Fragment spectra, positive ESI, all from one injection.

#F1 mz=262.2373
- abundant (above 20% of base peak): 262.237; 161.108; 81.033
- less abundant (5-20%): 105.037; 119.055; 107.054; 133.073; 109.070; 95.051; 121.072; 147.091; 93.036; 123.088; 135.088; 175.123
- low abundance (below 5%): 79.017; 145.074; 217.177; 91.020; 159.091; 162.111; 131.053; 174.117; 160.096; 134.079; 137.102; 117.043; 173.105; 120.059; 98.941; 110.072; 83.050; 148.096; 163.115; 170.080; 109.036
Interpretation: No confident formula. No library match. Elutes at 203 s.

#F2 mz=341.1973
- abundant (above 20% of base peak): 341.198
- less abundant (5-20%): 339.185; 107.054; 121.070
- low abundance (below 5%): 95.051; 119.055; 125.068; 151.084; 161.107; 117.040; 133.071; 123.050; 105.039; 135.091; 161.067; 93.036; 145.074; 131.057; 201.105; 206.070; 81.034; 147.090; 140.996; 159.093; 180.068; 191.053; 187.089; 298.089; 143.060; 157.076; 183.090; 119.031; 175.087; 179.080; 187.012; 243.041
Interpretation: Fragments with one fitting formula: 161.107 C10H13N2+, 157.076 C10H9N2+, 143.060 C9H7N2+. No confident formula. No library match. Elutes at 203 s.

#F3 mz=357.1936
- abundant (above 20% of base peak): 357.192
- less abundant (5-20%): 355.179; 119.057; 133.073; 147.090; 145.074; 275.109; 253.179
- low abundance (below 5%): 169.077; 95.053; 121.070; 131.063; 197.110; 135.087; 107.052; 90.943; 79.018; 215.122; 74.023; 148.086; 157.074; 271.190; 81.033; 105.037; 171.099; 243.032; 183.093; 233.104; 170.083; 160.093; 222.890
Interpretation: Fragments with one fitting formula: 81.033 C5H5O+, 79.018 C5H3O+. No confident formula. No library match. Elutes at 163 s.

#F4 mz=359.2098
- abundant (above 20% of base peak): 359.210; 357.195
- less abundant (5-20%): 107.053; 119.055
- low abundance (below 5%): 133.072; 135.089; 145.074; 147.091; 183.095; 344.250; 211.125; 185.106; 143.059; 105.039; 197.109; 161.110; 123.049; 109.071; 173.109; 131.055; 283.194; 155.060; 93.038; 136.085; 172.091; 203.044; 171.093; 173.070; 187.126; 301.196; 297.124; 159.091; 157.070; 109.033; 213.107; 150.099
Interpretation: No confident formula. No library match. Elutes at 170 s.

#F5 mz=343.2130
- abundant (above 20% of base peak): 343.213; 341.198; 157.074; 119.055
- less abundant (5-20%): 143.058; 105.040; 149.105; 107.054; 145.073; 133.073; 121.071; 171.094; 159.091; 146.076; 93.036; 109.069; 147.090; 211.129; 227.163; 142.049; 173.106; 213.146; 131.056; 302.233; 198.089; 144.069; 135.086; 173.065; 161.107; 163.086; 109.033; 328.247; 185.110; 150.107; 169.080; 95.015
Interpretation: Fragments with one fitting formula: 161.107 C10H13N2+. No confident formula. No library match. Elutes at 198 s.

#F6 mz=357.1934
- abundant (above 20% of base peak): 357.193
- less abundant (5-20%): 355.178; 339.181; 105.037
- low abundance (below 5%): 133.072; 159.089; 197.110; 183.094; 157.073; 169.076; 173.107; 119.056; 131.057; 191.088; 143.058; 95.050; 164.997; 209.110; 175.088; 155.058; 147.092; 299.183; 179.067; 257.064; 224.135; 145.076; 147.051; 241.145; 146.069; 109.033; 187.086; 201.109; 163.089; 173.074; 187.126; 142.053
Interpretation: Mass differences fit H2O to 339.181. Fragments with one fitting formula: 173.107 C11H13N2+, 145.076 C9H9N2+. No confident formula. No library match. Elutes at 205 s.

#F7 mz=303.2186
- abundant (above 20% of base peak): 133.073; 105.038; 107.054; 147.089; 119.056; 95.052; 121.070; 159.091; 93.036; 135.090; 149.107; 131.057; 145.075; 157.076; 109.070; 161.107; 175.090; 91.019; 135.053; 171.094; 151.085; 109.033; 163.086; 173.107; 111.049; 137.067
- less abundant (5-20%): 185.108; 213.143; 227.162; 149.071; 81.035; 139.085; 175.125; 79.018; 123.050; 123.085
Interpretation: Fragments with one fitting formula: 173.107 C11H13N2+, 161.107 C10H13N2+, 157.076 C10H9N2+, 149.107 C9H13N2+, 79.018 C5H3O+. No confident formula. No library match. Elutes at 160 s.

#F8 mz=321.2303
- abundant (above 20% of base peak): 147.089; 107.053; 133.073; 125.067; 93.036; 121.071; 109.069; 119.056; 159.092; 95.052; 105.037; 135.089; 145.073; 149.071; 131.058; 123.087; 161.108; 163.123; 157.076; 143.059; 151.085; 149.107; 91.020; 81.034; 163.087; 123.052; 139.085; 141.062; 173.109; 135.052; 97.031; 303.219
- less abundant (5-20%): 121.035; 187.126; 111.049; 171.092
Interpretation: Mass differences fit H2O to 303.219. Fragments with one fitting formula: 163.123 C10H15N2+, 157.076 C10H9N2+, 81.034 C5H5O+. No confident formula. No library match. Elutes at 157 s.

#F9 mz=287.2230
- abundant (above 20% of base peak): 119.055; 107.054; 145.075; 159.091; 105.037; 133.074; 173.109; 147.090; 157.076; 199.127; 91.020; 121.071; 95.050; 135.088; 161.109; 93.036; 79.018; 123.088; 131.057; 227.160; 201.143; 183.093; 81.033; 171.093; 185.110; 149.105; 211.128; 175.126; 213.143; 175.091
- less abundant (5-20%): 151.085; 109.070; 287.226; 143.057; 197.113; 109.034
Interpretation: Fragments with one fitting formula: 157.076 C10H9N2+, 81.033 C5H5O+, 79.018 C5H3O+. No confident formula. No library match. Elutes at 177 s.

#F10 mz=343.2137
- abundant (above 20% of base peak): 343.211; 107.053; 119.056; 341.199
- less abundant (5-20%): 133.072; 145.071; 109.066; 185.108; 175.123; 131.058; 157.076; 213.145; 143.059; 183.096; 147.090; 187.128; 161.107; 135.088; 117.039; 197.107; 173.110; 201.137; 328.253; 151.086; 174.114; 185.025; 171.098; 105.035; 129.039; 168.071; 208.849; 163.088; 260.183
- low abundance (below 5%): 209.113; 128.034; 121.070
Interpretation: Fragments with one fitting formula: 157.076 C10H9N2+, 128.034 C5H6NO3+. No confident formula. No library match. Elutes at 172 s.

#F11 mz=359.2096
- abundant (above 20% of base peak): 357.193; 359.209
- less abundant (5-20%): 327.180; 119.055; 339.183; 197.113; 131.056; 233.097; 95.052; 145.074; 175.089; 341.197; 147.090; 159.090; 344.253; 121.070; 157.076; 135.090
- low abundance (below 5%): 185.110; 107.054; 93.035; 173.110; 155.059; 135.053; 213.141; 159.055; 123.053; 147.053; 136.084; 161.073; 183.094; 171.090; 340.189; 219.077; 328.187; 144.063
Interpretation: Ion formula probably C22H28N2NaO+. This ion alone may not settle the call. Elutes at 203 s.

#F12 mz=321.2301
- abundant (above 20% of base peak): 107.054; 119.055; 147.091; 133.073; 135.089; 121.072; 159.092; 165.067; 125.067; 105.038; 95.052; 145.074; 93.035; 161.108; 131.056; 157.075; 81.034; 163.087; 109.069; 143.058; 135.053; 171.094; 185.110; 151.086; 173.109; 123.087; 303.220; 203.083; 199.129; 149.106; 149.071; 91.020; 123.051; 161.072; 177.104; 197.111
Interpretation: Mass differences fit H2O to 303.220. Fragments with one fitting formula: 161.108 C10H13N2+, 81.034 C5H5O+. No confident formula. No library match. Elutes at 214 s.

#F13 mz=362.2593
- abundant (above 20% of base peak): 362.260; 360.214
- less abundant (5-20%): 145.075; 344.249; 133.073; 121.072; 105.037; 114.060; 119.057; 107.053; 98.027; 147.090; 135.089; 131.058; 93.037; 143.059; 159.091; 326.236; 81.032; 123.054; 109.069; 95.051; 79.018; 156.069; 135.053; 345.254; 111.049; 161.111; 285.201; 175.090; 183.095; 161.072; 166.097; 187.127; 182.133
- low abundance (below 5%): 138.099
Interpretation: Mass differences fit H2O to 344.249. Fragments with one fitting formula: 79.018 C5H3O+. No confident formula. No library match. Elutes at 153 s.

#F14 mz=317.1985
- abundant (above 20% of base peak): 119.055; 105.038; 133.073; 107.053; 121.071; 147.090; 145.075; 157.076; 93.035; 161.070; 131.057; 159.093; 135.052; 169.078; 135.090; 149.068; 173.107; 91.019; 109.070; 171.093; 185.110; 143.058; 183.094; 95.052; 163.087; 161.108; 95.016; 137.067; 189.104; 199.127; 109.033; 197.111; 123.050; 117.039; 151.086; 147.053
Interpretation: Fragments with one fitting formula: 173.107 C11H13N2+, 161.108 C10H13N2+, 157.076 C10H9N2+, 151.086 C8H11N2O+. No confident formula. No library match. Elutes at 186 s.

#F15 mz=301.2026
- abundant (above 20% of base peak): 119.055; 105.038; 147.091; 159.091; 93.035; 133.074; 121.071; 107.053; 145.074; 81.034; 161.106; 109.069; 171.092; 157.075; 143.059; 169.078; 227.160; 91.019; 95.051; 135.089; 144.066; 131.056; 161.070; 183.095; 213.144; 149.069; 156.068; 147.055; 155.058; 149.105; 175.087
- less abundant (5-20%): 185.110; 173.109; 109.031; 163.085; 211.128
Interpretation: Fragments with one fitting formula: 171.092 C11H11N2+, 157.075 C10H9N2+, 81.034 C5H5O+. No confident formula. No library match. Elutes at 166 s.

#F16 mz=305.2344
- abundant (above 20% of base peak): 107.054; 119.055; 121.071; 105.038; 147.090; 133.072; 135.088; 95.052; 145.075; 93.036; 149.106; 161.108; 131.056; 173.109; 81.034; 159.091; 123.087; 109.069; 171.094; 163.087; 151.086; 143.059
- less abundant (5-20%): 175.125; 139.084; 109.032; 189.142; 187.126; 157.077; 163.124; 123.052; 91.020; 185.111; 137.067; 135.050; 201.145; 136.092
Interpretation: Fragments with one fitting formula: 161.108 C10H13N2+, 81.034 C5H5O+. No confident formula. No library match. Elutes at 157 s.

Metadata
Sample origin: Sarcophyton glaucum
MS platform: maXis
Sample: material: soft coral crude extract; method: C18 reverse phase, ESI positive, maXis; strain: S. glaucum clade F; latitude and longitude as deposited: 7.83 N, 134.52 E; extract: dichloromethane-methanol (1:1)
Project: Sarcophyton coral samples from Palau
MassIVE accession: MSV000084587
